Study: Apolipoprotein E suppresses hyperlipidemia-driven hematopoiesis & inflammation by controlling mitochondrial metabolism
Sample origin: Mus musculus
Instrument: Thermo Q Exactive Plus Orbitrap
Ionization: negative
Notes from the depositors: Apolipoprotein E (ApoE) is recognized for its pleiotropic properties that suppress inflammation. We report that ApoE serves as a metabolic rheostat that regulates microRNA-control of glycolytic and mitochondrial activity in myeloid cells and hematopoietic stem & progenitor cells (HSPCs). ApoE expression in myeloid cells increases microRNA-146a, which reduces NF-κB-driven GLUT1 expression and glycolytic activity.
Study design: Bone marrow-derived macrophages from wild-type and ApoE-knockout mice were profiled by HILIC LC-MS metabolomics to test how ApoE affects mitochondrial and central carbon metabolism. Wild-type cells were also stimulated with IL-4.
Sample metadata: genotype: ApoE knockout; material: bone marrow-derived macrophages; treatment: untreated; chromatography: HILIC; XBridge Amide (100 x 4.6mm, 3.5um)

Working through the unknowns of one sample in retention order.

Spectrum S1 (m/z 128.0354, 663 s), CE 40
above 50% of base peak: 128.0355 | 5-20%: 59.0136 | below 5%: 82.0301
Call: Fragments: 82.0301 C4H4NO-, 59.0136 C2H3O2-. Ion formula C5H6NO3-; adduct and structure open. Estimated probability 0.99.

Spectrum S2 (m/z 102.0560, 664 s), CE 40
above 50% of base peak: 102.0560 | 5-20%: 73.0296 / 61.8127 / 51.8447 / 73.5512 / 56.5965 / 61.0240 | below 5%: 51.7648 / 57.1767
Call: Ion formula C4H8NO2-; adduct and structure open. This scan alone may not settle the call.

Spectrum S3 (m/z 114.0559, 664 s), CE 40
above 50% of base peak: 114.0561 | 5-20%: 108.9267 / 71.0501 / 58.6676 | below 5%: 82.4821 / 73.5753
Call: Ion formula C5H8NO2-; adduct and structure open. This scan alone may not settle the call.

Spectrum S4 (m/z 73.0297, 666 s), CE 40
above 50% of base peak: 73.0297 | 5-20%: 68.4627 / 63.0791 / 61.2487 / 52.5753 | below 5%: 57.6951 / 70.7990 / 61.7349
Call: Ion formula C3H5O2-; adduct and structure open. This scan alone may not settle the call.

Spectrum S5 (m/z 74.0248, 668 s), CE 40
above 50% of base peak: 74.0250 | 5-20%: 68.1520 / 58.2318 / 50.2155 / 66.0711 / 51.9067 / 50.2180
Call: Ion formula C2H4NO2-; adduct and structure open. May be an in-source fragment.

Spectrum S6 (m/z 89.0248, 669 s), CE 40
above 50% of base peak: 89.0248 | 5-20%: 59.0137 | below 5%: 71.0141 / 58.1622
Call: Fragment formulas: 71.0141 C3H3O2-, 59.0137 C2H3O2-. [M-H]- of C3H6O3; a weak lead is Glyceraldehyde, O=CC(O)CO or something close to it. Estimated probability 0.53.
Ranked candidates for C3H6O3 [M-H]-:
- Lactic acid, CC(O)C(=O)O (30%)
- Glyceraldehyde, O=CC(O)CO (23%)
- none of these (47%)

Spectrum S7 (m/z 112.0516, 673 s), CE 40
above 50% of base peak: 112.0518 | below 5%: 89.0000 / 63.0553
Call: Ion formula C4H6N3O-; adduct and structure open. This scan alone may not settle the call.

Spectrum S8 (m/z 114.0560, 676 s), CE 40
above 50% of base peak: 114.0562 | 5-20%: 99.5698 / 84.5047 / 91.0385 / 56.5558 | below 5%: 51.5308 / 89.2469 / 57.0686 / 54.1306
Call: Ion formula C5H8NO2-; adduct and structure open. This scan alone may not settle the call.

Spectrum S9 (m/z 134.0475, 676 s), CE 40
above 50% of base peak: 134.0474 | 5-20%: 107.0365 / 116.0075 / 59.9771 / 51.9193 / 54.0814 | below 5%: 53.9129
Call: Ion formula C5H4N5-; adduct and structure open.

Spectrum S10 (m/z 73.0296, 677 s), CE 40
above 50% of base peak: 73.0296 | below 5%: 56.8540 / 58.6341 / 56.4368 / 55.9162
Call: Ion formula C3H5O2-; adduct and structure open. This scan alone may not settle the call.

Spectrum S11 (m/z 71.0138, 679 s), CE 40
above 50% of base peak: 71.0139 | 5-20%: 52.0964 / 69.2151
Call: Tentative composition C3H3O2-. This scan alone may not settle the call.

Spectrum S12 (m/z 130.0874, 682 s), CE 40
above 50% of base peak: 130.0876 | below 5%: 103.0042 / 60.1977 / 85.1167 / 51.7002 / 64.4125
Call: Ion formula C6H12NO2-; adduct and structure open. This scan alone may not settle the call.

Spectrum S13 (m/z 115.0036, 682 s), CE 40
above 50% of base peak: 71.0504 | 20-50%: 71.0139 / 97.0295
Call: C4H3O4-; most likely C4H4O4 as [M-H]-. No structure assigned.

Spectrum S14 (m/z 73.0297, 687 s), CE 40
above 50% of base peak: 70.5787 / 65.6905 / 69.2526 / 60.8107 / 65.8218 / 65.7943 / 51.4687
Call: Ion formula C3H5O2-; adduct and structure open. This scan alone may not settle the call. Some main peaks are unassigned, so the spectrum may be mixed.

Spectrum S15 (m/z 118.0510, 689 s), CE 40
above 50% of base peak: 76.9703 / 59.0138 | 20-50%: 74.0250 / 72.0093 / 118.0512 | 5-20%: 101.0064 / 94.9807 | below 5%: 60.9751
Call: Peaks explained: 74.0250 C2H4NO2-, 72.0093 C2H2NO2-, 59.0138 C2H3O2-. C4H8NO3-; most likely C4H9NO3 as [M-H]-. No structure assigned. Estimated probability 0.99.
Ranked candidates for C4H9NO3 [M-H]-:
- .gamma.-Amino-.beta.-hydroxybutyric acid, NCC(O)CC(=O)O (38%)
- threonine, CC(O)C(N)C(=O)O (11%)
- N-ethoxy-N-hydroxyacetamide, CCON(O)C(C)=O (5%)
- N-hydroxy-N-(2-hydroxyethyl)acetamide, CC(=O)N(O)CCO (3%)
- none of these (43%)
